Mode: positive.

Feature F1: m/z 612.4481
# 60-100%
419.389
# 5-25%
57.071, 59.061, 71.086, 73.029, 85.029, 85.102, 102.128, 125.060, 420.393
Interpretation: Fragments with one fitting formula: 102.128 C6H16N+, 85.102 C6H13+, 85.029 C4H5O2+, 73.029 C3H5O2+, 71.086 C5H11+, 59.061 C2H7N2+, 57.071 C4H9+. No confident formula. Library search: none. Retention time: 7.3 min.

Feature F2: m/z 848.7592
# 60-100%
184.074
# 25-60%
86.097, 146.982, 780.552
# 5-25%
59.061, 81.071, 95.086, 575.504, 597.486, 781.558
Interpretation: Fragments with one fitting formula: 95.086 C7H11+, 86.097 C5H12N+, 81.071 C6H9+, 59.061 C2H7N2+. No confident formula. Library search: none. Retention time: 12.6 min.

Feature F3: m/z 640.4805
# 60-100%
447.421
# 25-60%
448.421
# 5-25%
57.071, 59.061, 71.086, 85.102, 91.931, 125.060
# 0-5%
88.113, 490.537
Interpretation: Fragments with one fitting formula: 85.102 C6H13+, 71.086 C5H11+, 59.061 C2H7N2+, 57.071 C4H9+. No confident formula. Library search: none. Retention time: 9.0 min.

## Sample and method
Organism: Homo sapiens
Acquired on: Q-Exactive
Preparation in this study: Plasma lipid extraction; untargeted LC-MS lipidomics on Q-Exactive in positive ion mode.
Material: plasma
Method: positive mode LC-MS, Q-Exactive
Clinical group: normal control
Project: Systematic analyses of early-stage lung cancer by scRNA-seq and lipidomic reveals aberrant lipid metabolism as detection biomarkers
